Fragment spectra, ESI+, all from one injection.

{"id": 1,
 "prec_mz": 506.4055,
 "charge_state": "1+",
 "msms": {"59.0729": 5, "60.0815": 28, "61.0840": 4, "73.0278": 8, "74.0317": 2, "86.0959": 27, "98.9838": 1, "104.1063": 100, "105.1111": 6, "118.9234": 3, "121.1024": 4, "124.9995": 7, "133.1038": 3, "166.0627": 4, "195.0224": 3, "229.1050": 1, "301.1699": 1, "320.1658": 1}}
Small ions: 104.1063 C5H14NO+, 86.0959 C5H12N+, 73.0278 C3H5O2+. Formula candidates: C27H56NO7+ (score 0.47, explains 50%). Retention time: 2.5 min.

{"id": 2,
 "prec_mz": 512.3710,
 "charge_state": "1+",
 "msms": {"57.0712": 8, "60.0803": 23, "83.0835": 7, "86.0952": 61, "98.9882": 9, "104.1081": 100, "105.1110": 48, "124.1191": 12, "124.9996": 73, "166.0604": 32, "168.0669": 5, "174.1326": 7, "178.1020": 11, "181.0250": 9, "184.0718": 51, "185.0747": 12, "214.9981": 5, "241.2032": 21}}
The ion is C25H55NO7P+. Another ion of the same compound would help confirm this. Retention time: 2.5 min.
Peaks: 184.0718 C5H15NO4P+ | 181.0250 C5H10O5P+ | 124.9996 C2H6O4P+ | 86.0952 C5H12N+ | 60.0803 C3H10N+

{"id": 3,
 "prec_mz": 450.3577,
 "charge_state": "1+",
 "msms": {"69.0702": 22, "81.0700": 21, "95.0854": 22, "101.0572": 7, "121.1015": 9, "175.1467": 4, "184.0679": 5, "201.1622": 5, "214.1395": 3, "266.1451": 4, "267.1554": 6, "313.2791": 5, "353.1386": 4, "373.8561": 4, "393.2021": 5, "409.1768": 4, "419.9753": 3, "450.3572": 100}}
Ion formula probably C27H48NO4+. Retention time: 2.5 min.
Peaks: 450.3572 C27H48NO4+ precursor | 201.1622 C15H21+ | 175.1467 C13H19+ | 121.1015 C9H13+ | 95.0854 C7H11+ | 81.0700 C6H9+ | 69.0702 C5H9+

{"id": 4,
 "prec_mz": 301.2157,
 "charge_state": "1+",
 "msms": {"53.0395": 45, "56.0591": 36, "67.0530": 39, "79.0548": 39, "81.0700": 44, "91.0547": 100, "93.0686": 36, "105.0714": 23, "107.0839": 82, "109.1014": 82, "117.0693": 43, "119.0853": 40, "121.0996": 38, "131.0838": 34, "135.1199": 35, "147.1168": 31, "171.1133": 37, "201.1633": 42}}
The ion is C20H29O2+. Retention time: 2.5 min.

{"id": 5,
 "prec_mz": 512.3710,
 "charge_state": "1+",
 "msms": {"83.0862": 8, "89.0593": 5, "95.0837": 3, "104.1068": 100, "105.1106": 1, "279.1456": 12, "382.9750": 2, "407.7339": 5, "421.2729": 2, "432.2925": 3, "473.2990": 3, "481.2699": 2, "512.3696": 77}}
Likely formula C25H54NO7P ([M+H]+, ion C25H55NO7P+). Likely class: Glycerophospholipids. This scan alone may not settle the call. Retention time: 2.5 min.
Ranked candidates for C25H54NO7P [M+H]+: 1-O-(2-methoxyhexadecyl)-glycerol-3-phosphocholine, CCCCCCCCCCCCCCC(COCC(O)COP(=O)([O-])OCC[N+](C)(C)C)OC (0.20) | CCCCCCCCCCCCCCCC(C)(O)OCC(O)COP(=O)([O-])OCC[N+](C)(C)C (0.03) | none of these (0.77)
Peaks: 512.3696 C25H55NO7P+ precursor | 104.1068 C5H14NO+ | 83.0862 C6H11+

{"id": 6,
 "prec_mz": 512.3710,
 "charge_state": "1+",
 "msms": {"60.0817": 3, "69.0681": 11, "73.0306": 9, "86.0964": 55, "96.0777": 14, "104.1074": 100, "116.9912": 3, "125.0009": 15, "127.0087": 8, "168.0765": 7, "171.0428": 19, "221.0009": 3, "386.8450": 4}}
Likely formula C25H54NO7P ([M+H]+, ion C25H55NO7P+). Likely class: Glycerophospholipids. This scan alone may not settle the call. Retention time: 2.5 min.
Ranked candidates for C25H54NO7P [M+H]+: 1-O-(2-methoxyhexadecyl)-glycerol-3-phosphocholine, CCCCCCCCCCCCCCC(COCC(O)COP(=O)([O-])OCC[N+](C)(C)C)OC (0.20) | CCCCCCCCCCCCCCCC(C)(O)OCC(O)COP(=O)([O-])OCC[N+](C)(C)C (0.03) | none of these (0.77)
Peaks: 104.1074 C5H14NO+ | 86.0964 C5H12N+

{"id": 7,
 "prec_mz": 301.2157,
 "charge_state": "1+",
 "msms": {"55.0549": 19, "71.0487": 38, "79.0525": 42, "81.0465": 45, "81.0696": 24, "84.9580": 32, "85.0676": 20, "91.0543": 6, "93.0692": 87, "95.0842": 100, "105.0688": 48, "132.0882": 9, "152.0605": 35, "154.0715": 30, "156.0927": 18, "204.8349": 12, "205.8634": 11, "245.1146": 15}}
The ion is C20H29O2+. Retention time: 2.5 min.

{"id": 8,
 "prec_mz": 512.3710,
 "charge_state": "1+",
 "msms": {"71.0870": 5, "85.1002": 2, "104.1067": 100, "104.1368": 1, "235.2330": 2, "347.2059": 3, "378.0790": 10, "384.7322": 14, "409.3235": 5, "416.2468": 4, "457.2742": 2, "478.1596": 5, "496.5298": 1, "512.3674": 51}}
Likely formula C25H54NO7P ([M+H]+, ion C25H55NO7P+). Likely class: Glycerophospholipids. Retention time: 2.5 min.
Ranked candidates for C25H54NO7P [M+H]+: 1-O-(2-methoxyhexadecyl)-glycerol-3-phosphocholine, CCCCCCCCCCCCCCC(COCC(O)COP(=O)([O-])OCC[N+](C)(C)C)OC (0.46) | CCCCCCCCCCCCCCCC(C)(O)OCC(O)COP(=O)([O-])OCC[N+](C)(C)C (0.10) | CCCCCCCCCCCCCCC(O)COCC(COP(=O)([O-])OCC[N+](C)(C)C)OC (0.04) | CCCCCCCCCCCCCCCCCOCC(COP(=O)([O-])OCC[N+](C)(C)C)OO (0.03) | none of these (0.37)
Peaks: 512.3674 C25H55NO7P+ precursor | 104.1067 C5H14NO+

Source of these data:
Source: Tunicata
Instrument: 6545 Q-TOF LC/MS
Preparation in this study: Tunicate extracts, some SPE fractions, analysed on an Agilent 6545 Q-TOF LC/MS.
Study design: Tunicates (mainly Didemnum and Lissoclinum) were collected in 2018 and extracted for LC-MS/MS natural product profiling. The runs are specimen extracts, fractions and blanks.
Method: Agilent 6545 Q-TOF LC/MS
Material: tunicate
Data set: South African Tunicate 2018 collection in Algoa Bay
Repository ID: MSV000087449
